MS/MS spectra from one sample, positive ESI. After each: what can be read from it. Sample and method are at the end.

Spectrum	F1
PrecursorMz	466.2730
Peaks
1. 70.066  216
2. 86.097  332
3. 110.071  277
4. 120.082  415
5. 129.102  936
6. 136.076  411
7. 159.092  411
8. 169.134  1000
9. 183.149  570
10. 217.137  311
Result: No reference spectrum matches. No formula scored well. Small ions: 169.134 C9H17N2O+, 159.092 C10H11N2+, 136.076 C8H10NO+, 110.071 C5H8N3+, 86.097 C5H12N+. Elutes at 3.2 min.

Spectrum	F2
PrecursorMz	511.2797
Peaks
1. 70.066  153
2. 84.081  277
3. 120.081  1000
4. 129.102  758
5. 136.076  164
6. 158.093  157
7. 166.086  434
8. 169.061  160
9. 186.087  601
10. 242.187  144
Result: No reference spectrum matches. No formula scored well. Small ions: 169.061 C7H9N2O3+, 84.081 C5H10N+, 70.066 C4H8N+. Elutes at 3.0 min.

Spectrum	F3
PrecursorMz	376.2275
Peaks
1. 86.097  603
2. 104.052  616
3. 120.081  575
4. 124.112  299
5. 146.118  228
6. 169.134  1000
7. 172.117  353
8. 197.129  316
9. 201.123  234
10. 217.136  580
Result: Tentatively Met-Leu-Leu, CSCCC(N)C(=O)NC(CC(C)C)C(=O)NC(CC(C)C)C(=O)O or a related isomer (C17H33N3O4S, [M+H]+). Elutes at 3.4 min.
Peak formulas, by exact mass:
217.136 = C10H21N2OS+
201.123 = C9H17N2O3+
197.129 = C10H17N2O2+
169.134 = C9H17N2O+
146.118 = C7H16NO2+
124.112 = C8H14N+
104.052 = C4H10NS+
86.097 = C5H12N+

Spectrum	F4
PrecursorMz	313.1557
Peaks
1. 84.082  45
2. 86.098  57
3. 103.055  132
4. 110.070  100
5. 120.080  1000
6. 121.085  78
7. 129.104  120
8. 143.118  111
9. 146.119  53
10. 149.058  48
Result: Tentatively Phe-Phe, NC(Cc1ccccc1)C(=O)NC(Cc1ccccc1)C(=O)O or a related isomer (C18H20N2O3, [M+H]+). Likely class: Carboxylic acids and derivatives. A better scan would help confirm this. Elutes at 3.3 min.
Peak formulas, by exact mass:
143.118 = C7H15N2O+
Candidates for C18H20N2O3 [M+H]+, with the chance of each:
Phe-Phe, NC(Cc1ccccc1)C(=O)NC(Cc1ccccc1)C(=O)O 0.55
none of these 0.45

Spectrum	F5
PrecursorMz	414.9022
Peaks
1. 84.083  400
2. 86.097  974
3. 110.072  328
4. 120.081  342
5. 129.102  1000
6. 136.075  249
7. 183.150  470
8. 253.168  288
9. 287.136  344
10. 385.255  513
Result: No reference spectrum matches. No formula scored well. Small ions: 86.097 C5H12N+. Elutes at 3.3 min.

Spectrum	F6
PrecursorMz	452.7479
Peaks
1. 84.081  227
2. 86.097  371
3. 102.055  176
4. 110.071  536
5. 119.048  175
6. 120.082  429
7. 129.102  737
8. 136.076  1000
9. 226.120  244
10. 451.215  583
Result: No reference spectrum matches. No formula scored well. Small ions: 136.076 C8H10NO+, 110.071 C5H8N3+, 102.055 C4H8NO2+, 86.097 C5H12N+, 84.081 C5H10N+. Elutes at 3.0 min.

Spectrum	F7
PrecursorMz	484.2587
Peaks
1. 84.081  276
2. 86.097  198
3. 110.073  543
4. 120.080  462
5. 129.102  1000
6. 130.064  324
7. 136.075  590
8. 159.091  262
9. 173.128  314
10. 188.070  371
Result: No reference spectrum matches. No formula scored well. Small ions: 159.091 C10H11N2+, 130.064 C9H8N+, 86.097 C5H12N+, 84.081 C5H10N+. Elutes at 3.2 min.

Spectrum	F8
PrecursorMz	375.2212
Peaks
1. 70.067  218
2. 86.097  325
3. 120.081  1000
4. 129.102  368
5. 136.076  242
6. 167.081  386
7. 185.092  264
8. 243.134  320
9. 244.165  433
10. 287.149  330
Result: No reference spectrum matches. No formula scored well. Small ions: 136.076 C8H10NO+. Elutes at 3.1 min.

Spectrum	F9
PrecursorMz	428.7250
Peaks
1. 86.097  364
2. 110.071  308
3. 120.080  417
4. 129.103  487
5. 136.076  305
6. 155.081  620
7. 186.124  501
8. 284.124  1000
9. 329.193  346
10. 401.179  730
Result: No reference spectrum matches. No formula scored well. Small ions: 136.076 C8H10NO+, 86.097 C5H12N+. Elutes at 3.1 min.

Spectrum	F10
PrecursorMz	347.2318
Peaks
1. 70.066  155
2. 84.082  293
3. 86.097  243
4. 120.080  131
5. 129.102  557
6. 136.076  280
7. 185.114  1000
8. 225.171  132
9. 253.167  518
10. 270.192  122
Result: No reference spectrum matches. No formula scored well. Small ions: 136.076 C8H10NO+, 86.097 C5H12N+. Elutes at 3.4 min.

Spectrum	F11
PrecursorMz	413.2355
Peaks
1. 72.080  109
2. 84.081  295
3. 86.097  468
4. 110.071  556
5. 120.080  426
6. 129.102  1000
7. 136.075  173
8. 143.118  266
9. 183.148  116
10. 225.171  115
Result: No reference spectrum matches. No formula scored well. Small ions: 110.071 C5H8N3+, 86.097 C5H12N+, 84.081 C5H10N+, 72.080 C4H10N+. Elutes at 3.2 min.

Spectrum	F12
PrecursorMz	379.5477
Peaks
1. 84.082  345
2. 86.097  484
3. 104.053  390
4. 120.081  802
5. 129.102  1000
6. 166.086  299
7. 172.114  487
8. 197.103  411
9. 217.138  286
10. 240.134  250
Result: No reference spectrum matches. No formula scored well. Small ions: 86.097 C5H12N+, 84.082 C5H10N+. Elutes at 3.3 min.

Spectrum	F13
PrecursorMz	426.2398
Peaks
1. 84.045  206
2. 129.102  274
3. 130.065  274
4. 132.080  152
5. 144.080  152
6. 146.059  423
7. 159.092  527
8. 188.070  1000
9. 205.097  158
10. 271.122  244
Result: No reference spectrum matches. Ranked ion formulas (unconfirmed): C24H32N3O4+ (84% of fragment height). If right, neutral C24H31N3O4, [M+H]+. If C24H32N3O4+: fragments: 205.097 C11H13N2O2+, 188.070 C11H10NO2+, 159.092 C10H11N2+, 146.059 C9H8NO+, 144.080 C10H10N+, 132.080 C9H10N+, 130.065 C9H8N+, 84.045 C4H6NO+. Elutes at 3.2 min.

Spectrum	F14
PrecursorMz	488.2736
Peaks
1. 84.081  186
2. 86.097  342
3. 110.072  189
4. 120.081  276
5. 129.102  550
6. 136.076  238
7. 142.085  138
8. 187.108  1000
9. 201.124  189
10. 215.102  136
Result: C21H38N5O8+; most likely C21H37N5O8 as [M+H]+. No structure assigned. A better scan would help confirm this. Elutes at 3.3 min.
Peak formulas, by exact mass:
201.124 = C9H17N2O3+
187.108 = C8H15N2O3+
136.076 = C8H10NO+
110.072 = C5H8N3+
86.097 = C5H12N+
84.081 = C5H10N+

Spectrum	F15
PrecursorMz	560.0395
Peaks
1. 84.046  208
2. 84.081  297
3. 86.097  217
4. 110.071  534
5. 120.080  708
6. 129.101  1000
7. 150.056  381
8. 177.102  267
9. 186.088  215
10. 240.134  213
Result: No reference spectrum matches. No formula scored well. Small ions: 110.071 C5H8N3+, 86.097 C5H12N+, 84.081 C5H10N+. Elutes at 3.1 min.

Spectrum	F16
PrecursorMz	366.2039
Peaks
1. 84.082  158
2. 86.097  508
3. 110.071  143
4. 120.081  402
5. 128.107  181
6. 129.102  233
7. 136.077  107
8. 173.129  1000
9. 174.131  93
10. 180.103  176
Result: Tentatively Leu-Ser-Phe, CC(C)CC(N)C(=O)NC(CO)C(=O)NC(Cc1ccccc1)C(=O)O or a related isomer (C18H27N3O5, [M+H]+). Elutes at 3.4 min.
Peak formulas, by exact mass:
173.129 = C8H17N2O2+
128.107 = C7H14NO+
110.071 = C5H8N3+
86.097 = C5H12N+

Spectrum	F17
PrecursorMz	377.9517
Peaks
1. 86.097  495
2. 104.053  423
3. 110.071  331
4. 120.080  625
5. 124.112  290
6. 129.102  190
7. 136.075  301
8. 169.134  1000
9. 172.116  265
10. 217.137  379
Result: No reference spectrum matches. No formula scored well. Small ions: 169.134 C9H17N2O+, 124.112 C8H14N+, 110.071 C5H8N3+, 86.097 C5H12N+. Elutes at 3.4 min.

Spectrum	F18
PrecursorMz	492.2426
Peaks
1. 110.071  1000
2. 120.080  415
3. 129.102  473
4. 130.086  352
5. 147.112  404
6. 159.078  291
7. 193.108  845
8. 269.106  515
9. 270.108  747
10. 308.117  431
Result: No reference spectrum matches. No formula scored well. Small ions: 147.112 C6H15N2O2+, 130.086 C6H12NO2+, 110.071 C5H8N3+. Elutes at 3.1 min.

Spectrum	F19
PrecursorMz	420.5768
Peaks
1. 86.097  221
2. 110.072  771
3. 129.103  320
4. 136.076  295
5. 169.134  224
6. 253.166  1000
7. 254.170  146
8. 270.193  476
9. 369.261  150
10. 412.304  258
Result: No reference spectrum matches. No formula scored well. Small ions: 169.134 C9H17N2O+, 136.076 C8H10NO+, 86.097 C5H12N+. Elutes at 3.3 min.

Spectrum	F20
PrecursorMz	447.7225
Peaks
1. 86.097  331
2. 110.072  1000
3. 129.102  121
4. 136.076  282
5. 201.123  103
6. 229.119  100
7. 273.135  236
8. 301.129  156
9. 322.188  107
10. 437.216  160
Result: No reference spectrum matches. No formula scored well. Small ions: 136.076 C8H10NO+, 86.097 C5H12N+. Elutes at 3.2 min.

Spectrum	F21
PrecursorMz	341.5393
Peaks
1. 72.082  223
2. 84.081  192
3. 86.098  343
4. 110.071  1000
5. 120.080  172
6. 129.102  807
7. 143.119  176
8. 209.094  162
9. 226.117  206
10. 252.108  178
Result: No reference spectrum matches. No formula scored well. Small ions: 110.071 C5H8N3+, 84.081 C5H10N+. Elutes at 3.3 min.

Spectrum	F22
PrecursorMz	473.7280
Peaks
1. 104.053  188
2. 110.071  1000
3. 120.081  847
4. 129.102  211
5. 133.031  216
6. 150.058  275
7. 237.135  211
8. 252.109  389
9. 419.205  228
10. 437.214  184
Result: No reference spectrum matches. No formula scored well. Elutes at 3.3 min.

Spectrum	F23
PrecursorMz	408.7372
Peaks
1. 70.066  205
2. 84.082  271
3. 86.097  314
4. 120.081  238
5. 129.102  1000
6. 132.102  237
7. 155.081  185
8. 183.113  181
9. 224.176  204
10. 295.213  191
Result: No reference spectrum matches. No formula scored well. Small ions: 86.097 C5H12N+, 84.082 C5H10N+, 70.066 C4H8N+. Elutes at 3.3 min.

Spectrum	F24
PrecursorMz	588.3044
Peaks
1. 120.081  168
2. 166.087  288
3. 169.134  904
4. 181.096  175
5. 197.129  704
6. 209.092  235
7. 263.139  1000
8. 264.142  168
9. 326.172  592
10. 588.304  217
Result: Likely CC(C)C(NC(=O)C1CCCN1)C(=O)NC(CCC(=O)O)C(=O)N1CCCC1C(=O)NC(Cc1ccccc1)C(=O)O or a close isomer (C29H41N5O8, [M+H]+). Likely class: Polypeptides. Elutes at 3.3 min.
Peak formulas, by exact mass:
588.304 = precursor
326.172 = C15H24N3O5+
263.139 = C14H19N2O3+
209.092 = C10H13N2O3+
197.129 = C10H17N2O2+
181.096 = C9H13N2O2+
169.134 = C9H17N2O+
166.087 = C9H12NO2+
Candidates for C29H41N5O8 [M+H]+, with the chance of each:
CC(C)C(NC(=O)C1CCCN1)C(=O)NC(CCC(=O)O)C(=O)N1CCCC1C(=O)NC(Cc1ccccc1)C(=O)O 0.79
none of these 0.21

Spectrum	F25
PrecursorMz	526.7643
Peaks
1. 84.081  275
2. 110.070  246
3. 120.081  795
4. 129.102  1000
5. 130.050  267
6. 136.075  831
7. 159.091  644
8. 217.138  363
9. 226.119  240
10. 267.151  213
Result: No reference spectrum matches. No formula scored well. Small ions: 159.091 C10H11N2+, 130.050 C5H8NO3+, 110.070 C5H8N3+, 84.081 C5H10N+. Elutes at 3.1 min.

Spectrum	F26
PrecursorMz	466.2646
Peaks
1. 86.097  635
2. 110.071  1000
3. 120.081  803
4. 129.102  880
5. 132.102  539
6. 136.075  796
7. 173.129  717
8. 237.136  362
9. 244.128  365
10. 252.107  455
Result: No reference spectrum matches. No formula scored well. Small ions: 110.071 C5H8N3+, 86.097 C5H12N+. Elutes at 3.2 min.

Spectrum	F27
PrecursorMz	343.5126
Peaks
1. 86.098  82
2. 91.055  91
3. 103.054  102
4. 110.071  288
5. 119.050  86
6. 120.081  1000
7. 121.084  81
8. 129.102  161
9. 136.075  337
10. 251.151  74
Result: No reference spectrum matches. No formula scored well. Small ions: 110.071 C5H8N3+, 103.054 C8H7+, 91.055 C7H7+. Elutes at 3.2 min.

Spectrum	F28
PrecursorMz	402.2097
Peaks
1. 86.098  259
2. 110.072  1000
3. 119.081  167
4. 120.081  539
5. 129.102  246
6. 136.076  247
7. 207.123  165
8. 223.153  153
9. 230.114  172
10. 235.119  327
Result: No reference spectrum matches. No formula scored well. Small ions: 136.076 C8H10NO+, 119.081 C4H11N2O2+. Elutes at 3.2 min.

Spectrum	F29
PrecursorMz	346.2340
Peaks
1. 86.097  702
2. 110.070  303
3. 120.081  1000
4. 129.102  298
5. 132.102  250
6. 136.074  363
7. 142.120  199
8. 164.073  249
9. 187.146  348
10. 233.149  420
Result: Tentatively Thr-Leu-Ile, CCC(C)C(NC(=O)C(CC(C)C)NC(=O)C(N)C(C)O)C(=O)O or a related isomer (C16H31N3O5, [M+H]+). Elutes at 3.2 min.
Peak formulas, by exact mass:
233.149 = C10H21N2O4+
132.102 = C6H14NO2+
86.097 = C5H12N+

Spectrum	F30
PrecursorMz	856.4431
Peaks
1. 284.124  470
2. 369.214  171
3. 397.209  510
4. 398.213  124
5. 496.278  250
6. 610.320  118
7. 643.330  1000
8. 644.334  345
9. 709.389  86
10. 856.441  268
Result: C37H62N9O14+; most likely C37H61N9O14 as [M+H]+. No structure assigned. Likely class: Carboxylic acids and derivatives. Elutes at 3.1 min.
Peak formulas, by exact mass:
856.441 = precursor
284.124 = C12H18N3O5+
Candidates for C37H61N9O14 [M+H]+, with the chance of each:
CCC(C)C(NC(=O)C(CCC(=O)O)NC(=O)CNC(=O)C1CCCN1C(=O)C(NC(=O)C(N)CC(N)=O)C(C)C)C(=O)NC(C(=O)NC(CCC(=O)O)C(=O)O)C(C)C (in silico) 0.07
CC(C)CC(NC(=O)C(CCC(=O)O)NC(=O)CNC(=O)C1CCCN1C(=O)C(NC(=O)C(N)CC(N)=O)C(C)C)C(=O)NC(C(=O)NC(CCC(=O)O)C(=O)O)C(C)C (in silico) 0.04
none of these 0.89

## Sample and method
Species: Mus musculus
Acquired on: impact
Preparation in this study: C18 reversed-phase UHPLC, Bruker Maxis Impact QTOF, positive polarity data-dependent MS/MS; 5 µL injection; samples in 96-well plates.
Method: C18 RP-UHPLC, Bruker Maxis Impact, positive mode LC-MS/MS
Tags: GNPS, Metabolomics, mus musculus
